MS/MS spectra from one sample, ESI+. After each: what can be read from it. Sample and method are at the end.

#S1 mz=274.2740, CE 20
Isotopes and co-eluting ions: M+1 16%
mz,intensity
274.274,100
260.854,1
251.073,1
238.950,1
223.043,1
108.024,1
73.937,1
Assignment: Best ion formula, uncertain: C16H36NO2+. Observed at 8.8 min.

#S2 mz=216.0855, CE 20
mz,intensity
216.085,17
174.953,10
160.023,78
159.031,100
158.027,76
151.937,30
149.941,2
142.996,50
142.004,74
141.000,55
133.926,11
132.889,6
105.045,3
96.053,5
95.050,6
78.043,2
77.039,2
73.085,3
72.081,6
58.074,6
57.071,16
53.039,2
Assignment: Losses from the precursor: C4H8 to 160.023. The spectrum may be mixed. Observed at 9.0 min.

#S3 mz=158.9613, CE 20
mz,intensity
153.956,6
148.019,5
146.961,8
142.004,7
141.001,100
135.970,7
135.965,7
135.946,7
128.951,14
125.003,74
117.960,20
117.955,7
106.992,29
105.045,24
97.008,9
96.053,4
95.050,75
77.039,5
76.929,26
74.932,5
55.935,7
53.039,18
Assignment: No confident match or formula. The spectrum may be mixed. Observed at 9.0 min.

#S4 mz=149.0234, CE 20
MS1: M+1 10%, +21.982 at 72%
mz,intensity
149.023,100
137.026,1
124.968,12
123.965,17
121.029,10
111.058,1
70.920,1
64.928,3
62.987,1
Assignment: Losses from the precursor: CO to 121.029. The ion is C8H5O3+. Observed at 9.1 min.

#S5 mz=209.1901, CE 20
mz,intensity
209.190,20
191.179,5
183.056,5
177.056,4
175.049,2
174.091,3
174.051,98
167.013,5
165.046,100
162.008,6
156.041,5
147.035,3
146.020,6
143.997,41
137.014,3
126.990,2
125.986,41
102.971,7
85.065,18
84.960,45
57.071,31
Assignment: Best ion formula, uncertain: C14H25O+. The call may need more than this one scan. Some main peaks are unassigned, so the spectrum may be mixed. The spectrum may be mixed. Observed at 9.1 min.

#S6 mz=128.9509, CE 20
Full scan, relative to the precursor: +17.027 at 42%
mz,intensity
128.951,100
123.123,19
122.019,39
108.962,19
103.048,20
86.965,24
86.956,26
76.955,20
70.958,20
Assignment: Reads as inorganic or metal-containing ion. Estimated probability 0.65. Observed at 9.1 min.

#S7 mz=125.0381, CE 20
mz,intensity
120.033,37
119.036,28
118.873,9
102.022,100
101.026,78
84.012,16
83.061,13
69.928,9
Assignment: Not annotated. The spectrum may be mixed. Observed at 9.2 min.

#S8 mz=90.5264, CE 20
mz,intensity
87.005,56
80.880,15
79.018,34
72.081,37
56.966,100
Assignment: No annotation. Observed at 9.3 min.

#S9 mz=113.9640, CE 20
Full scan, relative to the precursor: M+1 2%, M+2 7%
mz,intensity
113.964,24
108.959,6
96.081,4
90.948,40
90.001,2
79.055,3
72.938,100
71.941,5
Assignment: Reads as iron adduct ion (FeC2H4NO+). Estimated probability 0.97. Observed at 9.4 min.

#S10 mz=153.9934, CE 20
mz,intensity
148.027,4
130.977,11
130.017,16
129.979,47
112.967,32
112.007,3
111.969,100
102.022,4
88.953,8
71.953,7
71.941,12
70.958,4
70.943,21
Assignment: Reads as inorganic or metal-containing ion. Estimated probability 0.80. Observed at 9.4 min.

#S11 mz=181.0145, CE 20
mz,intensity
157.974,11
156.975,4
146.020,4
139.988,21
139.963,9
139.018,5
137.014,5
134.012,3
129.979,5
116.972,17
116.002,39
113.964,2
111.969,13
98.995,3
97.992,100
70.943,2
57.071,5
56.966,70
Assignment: Reads as inorganic or metal-containing ion. Estimated probability 0.80. The spectrum may be mixed. Observed at 9.5 min.

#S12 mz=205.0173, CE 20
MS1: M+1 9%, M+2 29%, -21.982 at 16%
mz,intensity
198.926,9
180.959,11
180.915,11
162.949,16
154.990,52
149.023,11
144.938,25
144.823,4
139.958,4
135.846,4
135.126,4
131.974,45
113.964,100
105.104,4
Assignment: Reads as inorganic or metal-containing ion. Estimated probability 0.80. Observed at 9.5 min.

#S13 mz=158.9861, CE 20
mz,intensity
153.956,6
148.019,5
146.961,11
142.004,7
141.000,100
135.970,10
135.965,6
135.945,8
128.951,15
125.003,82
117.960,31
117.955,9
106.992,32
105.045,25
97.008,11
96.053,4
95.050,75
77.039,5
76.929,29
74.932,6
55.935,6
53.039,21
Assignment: Unassigned. The spectrum may be mixed. Observed at 9.5 min.

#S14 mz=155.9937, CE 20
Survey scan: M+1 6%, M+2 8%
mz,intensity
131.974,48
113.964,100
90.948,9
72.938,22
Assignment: Reads as inorganic or metal-containing ion. Estimated probability 0.80. Observed at 9.5 min.

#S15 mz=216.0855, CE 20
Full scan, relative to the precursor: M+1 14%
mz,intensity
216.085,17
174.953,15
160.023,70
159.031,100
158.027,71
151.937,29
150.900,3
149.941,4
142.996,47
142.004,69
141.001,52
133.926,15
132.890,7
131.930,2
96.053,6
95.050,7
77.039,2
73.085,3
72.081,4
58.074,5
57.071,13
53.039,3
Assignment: Losses from the precursor: C4H8 to 160.023. Observed at 9.5 min.

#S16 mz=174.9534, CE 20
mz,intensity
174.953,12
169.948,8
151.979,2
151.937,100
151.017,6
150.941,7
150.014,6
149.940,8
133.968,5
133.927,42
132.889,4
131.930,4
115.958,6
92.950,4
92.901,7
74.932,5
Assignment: Reads as inorganic or metal-containing ion. Estimated probability 0.80. Observed at 9.5 min.

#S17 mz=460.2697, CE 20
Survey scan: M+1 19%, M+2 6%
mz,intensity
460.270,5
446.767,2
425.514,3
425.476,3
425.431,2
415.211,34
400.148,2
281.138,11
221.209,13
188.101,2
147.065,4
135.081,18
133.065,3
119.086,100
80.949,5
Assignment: No confident match or formula. Observed at 9.6 min.

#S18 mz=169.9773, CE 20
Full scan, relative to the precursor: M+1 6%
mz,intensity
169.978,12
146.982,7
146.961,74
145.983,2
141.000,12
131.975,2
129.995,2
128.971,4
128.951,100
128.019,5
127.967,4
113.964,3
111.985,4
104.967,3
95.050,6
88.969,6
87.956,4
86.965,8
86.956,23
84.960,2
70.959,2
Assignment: Reads as inorganic or metal-containing ion. Estimated probability 0.80. Observed at 9.8 min.

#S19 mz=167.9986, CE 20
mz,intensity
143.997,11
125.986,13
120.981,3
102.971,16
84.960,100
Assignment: Reads as inorganic or metal-containing ion. Estimated probability 0.80. The spectrum may be mixed. Observed at 9.8 min.

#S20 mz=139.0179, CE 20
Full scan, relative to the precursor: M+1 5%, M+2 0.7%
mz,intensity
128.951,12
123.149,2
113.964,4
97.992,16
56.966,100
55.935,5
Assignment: Reads as inorganic or metal-containing ion. Estimated probability 0.80. Observed at 9.9 min.

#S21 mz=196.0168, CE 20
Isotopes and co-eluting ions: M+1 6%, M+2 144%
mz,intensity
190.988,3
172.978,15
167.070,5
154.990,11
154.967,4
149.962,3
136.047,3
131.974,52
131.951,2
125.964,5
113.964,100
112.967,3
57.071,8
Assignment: Reads as inorganic or metal-containing ion. Estimated probability 0.80. Observed at 9.9 min.

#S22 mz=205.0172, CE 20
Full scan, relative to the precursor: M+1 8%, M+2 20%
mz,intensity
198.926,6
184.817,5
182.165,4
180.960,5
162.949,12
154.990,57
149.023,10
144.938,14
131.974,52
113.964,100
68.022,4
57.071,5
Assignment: Reads as inorganic or metal-containing ion. Estimated probability 0.80. Observed at 10.0 min.

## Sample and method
Mass spectrometer: Thermo Q Exactive HF hybrid Orbitrap
Run type: pooled QC
Sample metadata: material: Phytoplankton
Title: Kīlauea lava fuels phytoplankton bloom in the North Pacific Ocean - study of particulate metabolites
